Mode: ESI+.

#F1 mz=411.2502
> 50 %	411.251 [C24H36NaO4+ (precursor)]
20–50 %	149.133 [C11H17+]	351.177
5–20 %	93.070 [C7H9+]	107.085 [C8H11+]	121.101 [C9H13+]	291.156 [C15H24NaO4+ loss of C9H12]
≤ 5 %	79.054 [C6H7+]	81.070 [C6H9+]	83.011 [C2H4NaO2+]	95.085 [C7H11+]	150.136	350.202	352.181
Annotation: Best ion formula, uncertain: C24H36NaO4+. (p = 0.51). Elutes at 328 s.

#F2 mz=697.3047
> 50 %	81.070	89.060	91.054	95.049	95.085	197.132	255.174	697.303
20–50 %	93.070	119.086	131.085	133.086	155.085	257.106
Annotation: Candidate ion formulas, none certain: C34H49O15+ (95% of fragment height); C29H49N2O17+ (100% of fragment height). Top candidate: [M+H]+ of C34H48O15. Assuming C34H49O15+: fragment formulas: 255.174 C18H23O+, 197.132 C15H17+, 155.085 C12H11+, 131.085 C10H11+, 119.086 C9H11+, 95.085 C7H11+, 95.049 C6H7O+, 93.070 C7H9+, 91.054 C7H7+, 89.060 C4H9O2+, 81.070 C6H9+. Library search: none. Elutes at 333 s.

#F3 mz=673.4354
> 50 %	89.060 [C4H9O2+]	171.138 [C10H19O2+]	241.180 [C14H25O3+]	343.132
20–50 %	133.086
5–20 %	57.070 [C4H9+]	81.070 [C6H9+]	87.044 [C4H7O2+]	89.023 [C3H5O3+]	95.086 [C7H11+]	157.123 [C9H17O2+]	177.112 [C8H17O4+]	242.183	391.145 [C13H27O13+]
Annotation: Likely formula C32H64O14 ([M+H]+, ion C32H65O14+). (p = 0.77). Elutes at 319 s.

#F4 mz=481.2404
> 50 %	361.199	421.223 [C23H33O7+ loss of H5NaO2]	481.243 [C23H38NaO9+ (precursor)]
20–50 %	119.085 [C9H11+]	145.101 [C11H13+]	159.117 [C12H15+]	161.133 [C12H17+]	201.164 [C15H21+]	301.177 [C17H26NaO3+ loss of C6H12O6]	406.165	407.160
5–20 %	81.070 [C6H9+]	105.070 [C8H9+]	107.086 [C8H11+]
Annotation: Best ion formula, uncertain: C23H38NaO9+. (p = 0.59). Elutes at 326 s.

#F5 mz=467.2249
> 50 %	407.204 [C20H32NaO7+ loss of C2H4O2]	467.225 [C22H36NaO9+ (precursor)]
20–50 %	205.159 [C14H21O+]	287.161 [C16H24NaO3+ loss of C6H12O6]	347.183 [C18H28NaO5+ loss of C4H8O4]	420.172
5–20 %	107.086 [C8H11+]	145.101 [C11H13+]	147.117 [C11H15+]	163.148 [C12H19+]	185.154 [C11H21O2+]	187.148 [C14H19+]	265.180 [C16H25O3+]	421.170
Annotation: Likely formula C22H36O9 ([M+Na]+, ion C22H36NaO9+). (p = 0.88). Elutes at 332 s.

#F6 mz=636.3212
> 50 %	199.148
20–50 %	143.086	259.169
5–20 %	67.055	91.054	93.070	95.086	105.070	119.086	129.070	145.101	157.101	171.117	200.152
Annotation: Candidate ion formulas, none certain: C29H50NO14+ (96% of fragment height). Top candidate: [M+NH4]+ of C29H46O14. Assuming C29H50NO14+: fragments: 259.169 C17H23O2+, 199.148 C15H19+, 171.117 C13H15+, 157.101 C12H13+, 145.101 C11H13+, 143.086 C11H11+, 129.070 C10H9+, 119.086 C9H11+, 105.070 C8H9+, 95.086 C7H11+, 93.070 C7H9+, 91.054 C7H7+, 67.055 C5H7+. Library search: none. Elutes at 336 s.

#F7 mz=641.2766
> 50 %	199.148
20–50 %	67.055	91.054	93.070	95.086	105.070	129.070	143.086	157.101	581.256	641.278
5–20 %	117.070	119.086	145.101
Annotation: Mass differences fit C2H4O2 to 581.256. Small ions: 157.101 C12H13+, 145.101 C11H13+, 143.086 C11H11+, 129.070 C10H9+, 119.086 C9H11+, 117.070 C9H9+, 105.070 C8H9+, 95.086 C7H11+, 93.070 C7H9+, 91.054 C7H7+, 67.055 C5H7+. Commonly read as 91.054 (benzyl or tropylium), though other structures fit. Candidate ion formulas, none certain: C26H45N2O16+ (100% of fragment height); C31H45O14+ (96% of fragment height). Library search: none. Elutes at 336 s.

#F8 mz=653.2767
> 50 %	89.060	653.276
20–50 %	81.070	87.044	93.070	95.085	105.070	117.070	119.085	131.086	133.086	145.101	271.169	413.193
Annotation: Small ions: 145.101 C11H13+, 131.086 C10H11+, 119.085 C9H11+, 117.070 C9H9+, 105.070 C8H9+, 95.085 C7H11+, 93.070 C7H9+, 89.060 C4H9O2+, 87.044 C4H7O2+, 81.070 C6H9+. Commonly read as 89.060 (polyethylene glycol unit), though other structures fit. Candidate ion formulas, none certain: C27H45N2O16+ (100% of fragment height); C25H50O17P+ (100% of fragment height). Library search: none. Elutes at 334 s.

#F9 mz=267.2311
> 50 %	81.070 [C6H9+ loss of C11H22O2]	95.086 [C7H11+ loss of C10H20O2]	98.984
20–50 %	67.055 [C5H7+]	93.070 [C7H9+ loss of C10H22O2]	107.085 [C8H11+ loss of C9H20O2]	109.101 [C8H13+ loss of C9H18O2]	121.101 [C9H13+ loss of C8H18O2]	123.117 [C9H15+ loss of C8H16O2]	135.117 [C10H15+ loss of C7H16O2]	149.132 [C11H17+ loss of C6H14O2]	267.231 [C17H31O2+ (precursor)]
5–20 %	83.086 [C6H11+ loss of C11H20O2]	84.960
Annotation: Likely formula C17H30O2 ([M+H]+, ion C17H31O2+). (p = 0.77). Elutes at 332 s.

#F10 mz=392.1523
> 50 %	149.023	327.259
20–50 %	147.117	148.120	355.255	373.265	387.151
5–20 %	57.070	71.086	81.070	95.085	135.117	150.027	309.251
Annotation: Small ions: 147.117 C11H15+, 135.117 C10H15+, 95.085 C7H11+, 81.070 C6H9+, 71.086 C5H11+, 57.070 C4H9+. No formula scored well. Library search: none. Elutes at 328 s.

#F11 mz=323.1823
> 50 %	323.183 [C16H28NaO5+ (precursor)]
20–50 %	155.031 [C5H8NaO4+ loss of C11H20O]	163.148 [C12H19+ loss of C4H9NaO5]	263.161 [C14H24NaO3+ loss of C2H4O2]
5–20 %	81.070 [C6H9+]	85.065 [C5H9O+]	99.080 [C6H11O+]	107.086 [C8H11+]	121.101 [C9H13+]	123.117 [C9H15+]	181.159 [C12H21O+ loss of C4H7NaO4]	203.141 [C12H20NaO+ loss of C4H8O4]	277.141 [C14H22NaO4+ loss of C2H6O]
≤ 5 %	67.055 [C5H7+]
Annotation: Likely formula C16H28O5 ([M+Na]+, ion C16H28NaO5+). (p = 0.76). Elutes at 329 s.

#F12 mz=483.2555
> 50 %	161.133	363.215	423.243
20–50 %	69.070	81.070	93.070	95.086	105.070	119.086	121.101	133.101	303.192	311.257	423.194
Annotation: Mass differences fit C6H12O6 to 303.192. Small ions: 161.133 C12H17+, 121.101 C9H13+, 119.086 C9H11+, 105.070 C8H9+, 95.086 C7H11+, 93.070 C7H9+, 81.070 C6H9+, 69.070 C5H9+. No formula scored well. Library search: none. Elutes at 324 s.

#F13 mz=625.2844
> 50 %	445.314 [C22H46NaO7+ loss of C4H4O6S]	527.319 [C26H48NaO9+ loss of H2O4S]
20–50 %	89.060 [C4H9O2+]	199.133 [C11H19O3+]
5–20 %	67.055 [C5H7+]	73.028 [C3H5O2+]	87.044 [C4H7O2+]	95.086 [C7H11+]	119.086 [C9H11+]	133.086	215.128 [C11H19O4+]	446.317	528.322	545.328 [C26H50NaO10+ loss of SO3]
Annotation: Likely formula C26H50O13S ([M+Na]+, ion C26H50NaO13S+). This ion alone may not settle the call. (p = 0.81). Elutes at 323 s.

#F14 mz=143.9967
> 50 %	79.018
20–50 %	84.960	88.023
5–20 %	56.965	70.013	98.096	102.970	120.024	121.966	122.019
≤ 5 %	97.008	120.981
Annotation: Small ions: 79.018 C5H3O+. No formula scored well. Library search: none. Elutes at 322 s.

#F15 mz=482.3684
> 50 %	57.034 [C3H5O+]
20–50 %	59.050 [C3H7O+]	99.080 [C6H11O+]	157.122 [C9H17O2+]
5–20 %	81.070 [C6H9+]	115.075 [C6H11O2+]	117.091 [C6H13O2+]
≤ 5 %	97.065	101.096 [C6H13O+]	175.134	187.144	215.164	423.238
Annotation: Likely formula C24H48O8 ([M+NH4]+, ion C24H52NO8+). (p = 0.88). Elutes at 333 s.
Chance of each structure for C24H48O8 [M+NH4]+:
C=CCOCC(C)OCC(C)OCC(C)OCC(C)OCC(C)OCC(C)OCC(C)O (in silico) 10%
1,5,9,13,17,21,25,29-octaoxacyclodotriacontane, C1COCCCOCCCOCCCOCCCOCCCOCCCOCCCOC1 8%
other 82%

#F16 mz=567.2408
> 50 %	89.060 [C4H9O2+]	171.138 [C10H19O2+]	567.240 [C26H40NaO12+ (precursor)]
20–50 %	87.044 [C4H7O2+]	133.086	145.101 [C11H13+]	185.132 [C14H17+]	245.154 [C16H21O2+]	267.135 [C16H20NaO2+]	327.157 [C18H24NaO4+]	507.218 [C24H36NaO10+ loss of C2H4O2]
5–20 %	131.085 [C10H11+]	387.178 [C20H28NaO6+ loss of C6H12O6]	447.197 [C22H32NaO8+ loss of C4H8O4]
Annotation: Best ion formula, uncertain: C26H40NaO12+. (p = 0.59). Elutes at 324 s.

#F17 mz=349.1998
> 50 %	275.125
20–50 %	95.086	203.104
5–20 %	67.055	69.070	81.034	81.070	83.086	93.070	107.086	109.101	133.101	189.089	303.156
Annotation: Small ions: 109.101 C8H13+, 107.086 C8H11+, 95.086 C7H11+, 93.070 C7H9+, 83.086 C6H11+, 81.070 C6H9+, 81.034 C5H5O+, 69.070 C5H9+, 67.055 C5H7+. No formula scored well. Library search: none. Elutes at 322 s.

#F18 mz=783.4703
> 50 %	783.471 [C36H72NaO16+ (precursor)]
5–20 %	89.060 [C4H9O2+]	133.086
≤ 5 %	79.054 [C6H7+]	93.070 [C7H9+]	95.086 [C7H11+]	105.070 [C8H9+]	107.086 [C8H11+]	131.086 [C10H11+]	133.101	145.102 [C11H13+]	171.138 [C10H19O2+]	172.142	177.112 [C8H17O4+]
Annotation: [M+Na]+ of C36H72O16; best candidate, uncertain: CCCCCCCC(=O)OCCOCCOCCOCCOCCOCCOCCOCCOCCOCCOCCOCCOCCOCCO. This ion alone may not settle the call. (p = 0.62). Elutes at 319 s.

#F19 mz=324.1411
> 50 %	123.117 [C9H15+]	155.031 [C5H8NaO4+ loss of C9H15NO2]	263.161	277.140
20–50 %	81.070 [C6H9+]	264.165	324.142 [C14H23NNaO6+ (precursor)]
5–20 %	67.055 [C5H7+]	95.085 [C7H11+]	107.086 [C8H11+]	115.039 [C5H7O3+]	163.148 [C12H19+ loss of C2H4NNaO6]	181.159 [C12H21O+ loss of C2H2NNaO5]	265.141 [C13H22NaO4+ loss of CHNO2]
Annotation: Likely formula C14H23NO6 ([M+Na]+, ion C14H23NNaO6+). (p = 0.89). Elutes at 331 s.

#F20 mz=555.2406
> 50 %	173.133 [C13H17+]
20–50 %	117.070 [C9H9+]	131.086 [C10H11+]	145.101 [C11H13+]	495.219 [C23H36NaO10+ loss of C2H4O2]	555.240 [C25H40NaO12+ (precursor)]
5–20 %	67.055 [C5H7+]	79.054 [C6H7+]	91.054 [C7H7+]	93.070 [C7H9+]	95.085 [C7H11+]	105.070 [C8H9+]	119.086 [C9H11+]	435.198 [C21H32NaO8+ loss of C4H8O4]
Annotation: Likely formula C25H40O12 ([M+Na]+, ion C25H40NaO12+). This ion alone may not settle the call. (p = 0.73). Elutes at 323 s.

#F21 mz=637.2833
> 50 %	129.070 [C10H9+]	171.117 [C13H15+]	255.174 [C18H23O+]	577.261 [C28H42NaO11+ loss of C2H4O2]	637.282 [C30H46NaO13+ (precursor)]
20–50 %	89.060 [C4H9O2+]	91.054 [C7H7+]	93.070 [C7H9+]	105.070 [C8H9+]	131.086 [C10H11+]	133.101	143.086 [C11H11+]	157.101 [C12H13+]	199.148 [C15H19+]
Annotation: Best ion formula, uncertain: C30H46NaO13+. (p = 0.56). Elutes at 330 s.

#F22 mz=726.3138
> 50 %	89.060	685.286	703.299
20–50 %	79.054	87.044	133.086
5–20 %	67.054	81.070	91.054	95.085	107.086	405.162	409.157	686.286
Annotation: Small ions: 107.086 C8H11+, 95.085 C7H11+, 91.054 C7H7+, 89.060 C4H9O2+, 87.044 C4H7O2+, 81.070 C6H9+, 79.054 C6H7+, 67.054 C5H7+. Commonly read as 89.060 (polyethylene glycol unit), though other structures fit. No formula scored well. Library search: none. Elutes at 333 s.

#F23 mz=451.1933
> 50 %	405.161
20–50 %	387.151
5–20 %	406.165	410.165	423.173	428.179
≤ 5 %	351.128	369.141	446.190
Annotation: Best ion formula, uncertain: C21H32NaO9+. This ion alone may not settle the call. Much of the strong signal is not assigned to this ion. Elutes at 325 s.

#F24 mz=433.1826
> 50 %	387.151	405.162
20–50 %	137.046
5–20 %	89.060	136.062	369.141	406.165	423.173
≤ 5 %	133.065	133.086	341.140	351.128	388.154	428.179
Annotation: Small ions: 137.046 C5H5N4O+, 136.062 C5H6N5+, 89.060 C4H9O2+. No formula scored well. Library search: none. Elutes at 323 s.

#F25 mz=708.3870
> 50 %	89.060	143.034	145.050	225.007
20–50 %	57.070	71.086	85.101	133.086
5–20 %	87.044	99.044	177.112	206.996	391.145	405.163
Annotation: Small ions: 99.044 C5H7O2+, 89.060 C4H9O2+, 87.044 C4H7O2+, 85.101 C6H13+, 71.086 C5H11+, 57.070 C4H9+. Commonly read as 89.060 (polyethylene glycol unit), though other structures fit. No formula scored well. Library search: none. Elutes at 325 s.

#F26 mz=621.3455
> 50 %	621.342 [C28H54NaO13+ (precursor)]
5–20 %	89.060 [C4H9O2+]	133.086	185.133 [C14H17+]	323.162	343.131	563.342
≤ 5 %	81.070 [C6H9+]	87.044 [C4H7O2+]	93.070 [C7H9+]	95.086 [C7H11+]	131.085 [C10H11+]	171.116 [C13H15+]	245.189 [C17H25O+]
Annotation: [M+Na]+ of C28H54O13; best candidate, uncertain: CCCCCCCC(=O)OCCOCCOCCOCCOCCOCCOCCOCCOCCOCC(=O)O. This ion alone may not settle the call. (p = 0.65). Elutes at 319 s.

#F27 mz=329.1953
> 50 %	93.070 [C7H9+]	107.086 [C8H11+]	149.133 [C11H17+ loss of C6H12O6]
20–50 %	67.055 [C5H7+]	79.054 [C6H7+]	81.070 [C6H9+]	121.101 [C9H13+]
5–20 %	55.055 [C4H7+]	69.070 [C5H9+]	83.086 [C6H11+]	85.065 [C5H9O+]	91.054 [C7H7+]	95.086 [C7H11+]	109.101 [C8H13+]
Annotation: Likely formula C17H28O6 ([M+H]+, ion C17H29O6+). Class: Carboxylic acids and derivatives. (p = 0.85). Elutes at 325 s.

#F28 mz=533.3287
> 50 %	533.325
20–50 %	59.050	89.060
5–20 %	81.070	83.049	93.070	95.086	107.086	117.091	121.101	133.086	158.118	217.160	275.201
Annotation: Small ions: 158.118 C8H16NO2+, 121.101 C9H13+, 107.086 C8H11+, 95.086 C7H11+, 93.070 C7H9+, 89.060 C4H9O2+, 83.049 C5H7O+, 81.070 C6H9+, 59.050 C3H7O+. Commonly read as 89.060 (polyethylene glycol unit), though other structures fit. No formula scored well. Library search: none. Elutes at 335 s.

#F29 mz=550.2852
> 50 %	173.132 [C13H17+]
20–50 %	131.086 [C10H11+]	145.101 [C11H13+]
5–20 %	67.055 [C5H7+]	79.054 [C6H7+]	91.054 [C7H7+]	93.070 [C7H9+]	95.086 [C7H11+]	105.070 [C8H9+]	107.086 [C8H11+]	117.070 [C9H9+]	119.085 [C9H11+]	174.136	233.154 [C15H21O2+]
Annotation: Likely formula C25H40O12 ([M+NH4]+, ion C25H44NO12+). (p = 0.79). Elutes at 323 s.

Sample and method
Species: Homo sapiens
Mass spectrometer: Q Exactive
Study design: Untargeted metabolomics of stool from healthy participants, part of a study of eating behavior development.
This injection: extract: ethanol-water (9:1); method: C18 RP-UHPLC, Q Exactive, positive mode; material: stool; clinical group: healthy
Study: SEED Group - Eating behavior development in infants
Tags: Metabolomics
